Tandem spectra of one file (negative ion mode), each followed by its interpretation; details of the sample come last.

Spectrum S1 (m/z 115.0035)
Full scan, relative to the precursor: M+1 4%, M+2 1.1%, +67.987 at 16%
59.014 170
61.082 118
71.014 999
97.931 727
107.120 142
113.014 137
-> C4H3O4-; most likely C4H4O4 as [M-H]-. No structure assigned. This scan alone may not settle the call. (p = 0.86). Retention time: 167 s. CE 35.
Fragment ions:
- m/z 59.014 C2H3O2- loss of C2O2
- m/z 71.014 C3H3O2- loss of CO2
Chance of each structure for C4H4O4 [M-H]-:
- Fumaric acid, O=C(O)C=CC(=O)O 44%
- 3-hydroxy-4-oxobut-2-enoic acid, O=CC(O)=CC(=O)O 5%
- 2-methyl-3-oxooxirane-2-carboxylic acid, CC1(C(=O)O)OC1=O 5%
- something else 46%

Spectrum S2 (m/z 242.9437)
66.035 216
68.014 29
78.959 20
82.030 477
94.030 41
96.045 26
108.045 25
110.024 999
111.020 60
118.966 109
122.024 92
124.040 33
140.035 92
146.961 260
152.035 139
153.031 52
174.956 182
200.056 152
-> Reads as inorganic or metal-containing ion. This scan alone may not settle the call. (p = 0.78) The spectrum may be mixed. Retention time: 167 s. CE 35.

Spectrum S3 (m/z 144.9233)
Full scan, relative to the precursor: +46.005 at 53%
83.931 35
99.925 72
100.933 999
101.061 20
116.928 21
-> Reads as inorganic or metal-containing ion. (p = 0.80). Retention time: 167 s. CE 35.

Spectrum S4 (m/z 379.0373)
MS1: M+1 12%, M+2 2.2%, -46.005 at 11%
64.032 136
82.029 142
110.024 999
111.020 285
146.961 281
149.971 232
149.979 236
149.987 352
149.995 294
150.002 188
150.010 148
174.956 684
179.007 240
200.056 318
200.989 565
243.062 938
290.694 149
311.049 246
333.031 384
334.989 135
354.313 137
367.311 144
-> Mass differences fit CH2O2 to 333.031. Formula: undetermined. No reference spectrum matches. Retention time: 167 s. CE 35.

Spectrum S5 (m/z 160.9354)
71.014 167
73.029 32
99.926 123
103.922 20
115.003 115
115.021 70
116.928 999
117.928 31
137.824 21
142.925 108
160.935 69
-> Likely iron adduct ion: FeCH3N3OS-. (p = 0.95). Retention time: 169 s. CE 35.

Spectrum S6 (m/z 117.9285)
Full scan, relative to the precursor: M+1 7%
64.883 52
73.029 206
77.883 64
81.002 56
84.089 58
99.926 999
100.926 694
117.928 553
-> Reads as inorganic or metal-containing ion. (p = 0.80). Retention time: 169 s. CE 35.

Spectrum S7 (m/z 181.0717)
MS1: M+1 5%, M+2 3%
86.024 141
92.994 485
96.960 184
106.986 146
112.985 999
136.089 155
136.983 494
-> Best ion formula, uncertain: C6H13O6-. Some main peaks are unassigned, so the spectrum may be mixed. Retention time: 169 s. CE 35.

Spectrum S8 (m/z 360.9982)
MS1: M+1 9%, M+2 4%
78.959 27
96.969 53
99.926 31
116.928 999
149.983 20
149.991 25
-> Reads as inorganic or metal-containing ion. (p = 0.80). Retention time: 169 s. CE 35.

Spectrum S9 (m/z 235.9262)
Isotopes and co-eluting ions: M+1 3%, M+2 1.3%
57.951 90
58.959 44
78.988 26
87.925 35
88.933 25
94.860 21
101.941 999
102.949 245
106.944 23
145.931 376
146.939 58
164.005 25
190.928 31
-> Reads as inorganic or metal-containing ion. (p = 0.80). Retention time: 170 s. CE 35.

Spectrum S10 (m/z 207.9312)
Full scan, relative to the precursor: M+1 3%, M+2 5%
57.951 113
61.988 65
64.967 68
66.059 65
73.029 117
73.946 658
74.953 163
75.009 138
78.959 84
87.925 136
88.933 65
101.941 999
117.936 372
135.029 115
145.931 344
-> Reads as inorganic or metal-containing ion. (p = 0.80). Retention time: 170 s. CE 35.

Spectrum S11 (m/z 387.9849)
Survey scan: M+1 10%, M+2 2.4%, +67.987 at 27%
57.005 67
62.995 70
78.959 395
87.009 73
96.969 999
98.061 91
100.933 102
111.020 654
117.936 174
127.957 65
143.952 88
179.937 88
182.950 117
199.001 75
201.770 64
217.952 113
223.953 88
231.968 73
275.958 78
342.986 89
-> Reads as inorganic or metal-containing ion. (p = 0.80). Retention time: 171 s. CE 35.

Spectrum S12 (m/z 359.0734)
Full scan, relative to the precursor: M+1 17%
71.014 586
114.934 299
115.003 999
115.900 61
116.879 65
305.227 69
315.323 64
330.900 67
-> Formula: undetermined. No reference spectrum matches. Retention time: 171 s. CE 35.

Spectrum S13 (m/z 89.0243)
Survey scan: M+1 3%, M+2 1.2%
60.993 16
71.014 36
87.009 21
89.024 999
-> [M-H]- of C3H6O3, probably Lactic acid, CC(O)C(=O)O. (p = 0.87). Retention time: 172 s. CE 35.
Fragment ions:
- m/z 60.993 CHO3- loss of C2H4
- m/z 71.014 C3H3O2- loss of H2O
- m/z 89.024 C3H5O3- precursor
Chance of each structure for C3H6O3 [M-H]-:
- Lactic acid, CC(O)C(=O)O 87%
- Dihydroxyacetone, O=C(CO)CO 6%
- something else 7%

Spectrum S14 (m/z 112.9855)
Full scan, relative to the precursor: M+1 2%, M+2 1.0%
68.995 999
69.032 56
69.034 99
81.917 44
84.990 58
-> C2F3O2-; most likely C2HF3O2 as [M-H]-. No structure assigned. This scan alone may not settle the call. (p = 0.88). Retention time: 172 s. CE 35.
Fragment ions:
- m/z 68.995 CF3- loss of CO2
- m/z 84.990 CF3O- loss of CO
Chance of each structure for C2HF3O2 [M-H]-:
- Trifluoroacetic acid, O=C(O)C(F)(F)F 37%
- 2,2-difluoro-2-hydroxyacetyl fluoride, O=C(F)C(O)(F)F 22%
- something else 41%

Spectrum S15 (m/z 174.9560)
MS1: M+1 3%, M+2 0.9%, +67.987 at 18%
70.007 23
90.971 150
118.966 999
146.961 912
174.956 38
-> Likely calcium adduct ion: CaC3H3O6-. (p = 0.89). Retention time: 172 s. CE 35.

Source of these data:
Source: Homo sapiens
Acquired on: Thermo Fusion Tribrid Orbitrap
Treatment: none (non-IBD control)
Material: colon biopsy
Clinical group: non-IBD control
Sample metadata: chromatography: Reversed phase; ACQUITY UPLC CSH C18 (100 x 1 mm, 1.7 um); factor: Control; sample source: Biopsy
Dataset: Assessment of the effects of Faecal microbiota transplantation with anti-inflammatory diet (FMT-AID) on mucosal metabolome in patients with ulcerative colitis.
